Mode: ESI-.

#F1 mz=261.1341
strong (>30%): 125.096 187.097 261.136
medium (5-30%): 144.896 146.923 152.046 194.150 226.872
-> Tentative composition C12H21O6-. The spectrum may be mixed. RT = 16.4 min Collision energy 25.

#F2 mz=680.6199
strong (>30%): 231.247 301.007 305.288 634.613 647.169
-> Composition C42H82NO5-; not identified further. Some main peaks are unassigned, so the spectrum may be mixed. RT = 16.5 min Collision energy 25.

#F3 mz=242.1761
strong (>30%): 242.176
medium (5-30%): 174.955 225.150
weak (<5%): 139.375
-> Tentative composition C13H24NO3-. This scan alone may not settle the call. RT = 16.5 min Collision energy 25.

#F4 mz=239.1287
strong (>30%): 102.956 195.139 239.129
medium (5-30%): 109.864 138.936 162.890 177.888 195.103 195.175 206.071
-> Tentative composition C13H19O4-. This ion alone may not settle the call. The spectrum may be mixed. RT = 16.5 min Collision energy 25.

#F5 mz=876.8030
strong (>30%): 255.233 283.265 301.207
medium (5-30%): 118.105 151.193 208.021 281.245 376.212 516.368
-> Tentative composition C55H106NO6-. RT = 16.5 min Collision energy 25.

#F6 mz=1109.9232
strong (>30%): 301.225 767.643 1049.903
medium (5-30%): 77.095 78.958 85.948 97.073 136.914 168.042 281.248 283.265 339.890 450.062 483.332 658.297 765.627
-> Neutral losses: C2H4O2 to 1049.903. RT = 16.5 min Collision energy 25.

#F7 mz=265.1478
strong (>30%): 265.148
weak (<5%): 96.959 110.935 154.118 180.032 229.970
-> Tentative composition C12H25O4S-. RT = 16.5 min Collision energy 25.

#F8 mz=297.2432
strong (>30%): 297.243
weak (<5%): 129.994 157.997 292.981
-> Tentative composition C18H33O3-. This scan alone may not settle the call. RT = 16.5 min Collision energy 25.

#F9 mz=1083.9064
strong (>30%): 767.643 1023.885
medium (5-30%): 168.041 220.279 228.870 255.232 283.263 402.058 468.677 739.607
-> Tentative composition C63H124N2O9P-. This scan alone may not settle the call. Estimated probability 0.73. RT = 16.5 min Collision energy 25.
Fragment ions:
- 255.232: C16H31O2-
- 283.263: C18H35O2-
- 767.643: C45H88N2O5P-
- 1023.885: C61H120N2O7P- (C2H4O2 lost)

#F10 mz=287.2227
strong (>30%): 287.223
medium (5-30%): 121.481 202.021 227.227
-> Tentative composition C16H31O4-. May be an in-source fragment. RT = 16.6 min Collision energy 25.

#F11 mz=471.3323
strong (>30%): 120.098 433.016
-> Composition C26H47O7-; not identified further. This scan alone may not settle the call. Some main peaks are unassigned, so the spectrum may be mixed. RT = 16.6 min Collision energy 25.

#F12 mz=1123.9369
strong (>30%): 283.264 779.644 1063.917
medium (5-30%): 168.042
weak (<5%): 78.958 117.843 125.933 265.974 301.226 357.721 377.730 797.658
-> Tentative composition C66H128N2O9P-. Estimated probability 0.67. RT = 16.6 min Collision energy 25.
Fragment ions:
- 168.042: C4H11NO4P-
- 283.264: C18H35O2-
- 779.644: C46H88N2O5P-
- 1063.917: C64H124N2O7P- (C2H4O2 lost)
Structure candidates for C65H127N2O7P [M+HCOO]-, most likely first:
- 0.11 CCCCCCCCC=CCCCCCCCCCCCCCC(=O)NC(COP(=O)([O-])OCC[N+](C)(C)C)C(C=CCCCCCCCCCCCCC)OC(=O)CCCCCCCCCCCCCCCCC
- 0.08 CCCCCCCCC=CCCCCCCCCCCCCCCCC(=O)NC(COP(=O)([O-])OCC[N+](C)(C)C)C(C=CCCCCCCCCCCC)OC(=O)CCCCCCCCCCCCCCCCC
- 0.81 not listed

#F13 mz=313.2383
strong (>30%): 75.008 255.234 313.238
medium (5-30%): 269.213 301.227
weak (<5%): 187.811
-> Ion C18H33O4-, likely [M-H]- of C18H34O4; structure open. RT = 16.6 min Collision energy 25.

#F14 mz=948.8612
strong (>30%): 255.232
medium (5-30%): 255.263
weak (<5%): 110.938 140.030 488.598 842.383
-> Tentative composition C59H114NO7-. Estimated probability 0.80. RT = 16.6 min Collision energy 25.
Fragment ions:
- 255.232: C16H31O2-

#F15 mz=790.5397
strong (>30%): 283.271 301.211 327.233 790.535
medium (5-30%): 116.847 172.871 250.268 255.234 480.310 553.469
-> Ion C45H77NO8P-, likely [M-H]- of C45H78NO8P; structure open. Likely class: Glycerophospholipids. This scan alone may not settle the call. Estimated probability 0.93. RT = 16.7 min Collision energy 25.
Fragment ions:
- 327.233: C22H31O2-
- 790.535: C45H77NO8P- (precursor)

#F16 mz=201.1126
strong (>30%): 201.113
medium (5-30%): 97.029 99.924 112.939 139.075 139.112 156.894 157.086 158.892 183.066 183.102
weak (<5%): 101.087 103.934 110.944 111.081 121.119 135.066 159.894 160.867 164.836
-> Tentative composition C10H17O4-. This scan alone may not settle the call. RT = 16.7 min Collision energy 25.

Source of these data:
Sample origin: Mus musculus
Instrument: Thermo Q Exactive Plus Orbitrap
Preparation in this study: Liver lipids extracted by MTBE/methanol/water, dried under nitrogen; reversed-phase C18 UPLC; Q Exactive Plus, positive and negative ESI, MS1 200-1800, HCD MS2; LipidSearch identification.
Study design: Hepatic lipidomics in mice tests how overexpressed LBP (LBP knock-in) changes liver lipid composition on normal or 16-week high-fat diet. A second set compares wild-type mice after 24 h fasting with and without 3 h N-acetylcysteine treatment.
Treatment: 24 h fasting then N-acetylcysteine
Time: 3 h NAC
Material: liver
Genotype: wild type
Method: negative mode, reversed phase C18
Study: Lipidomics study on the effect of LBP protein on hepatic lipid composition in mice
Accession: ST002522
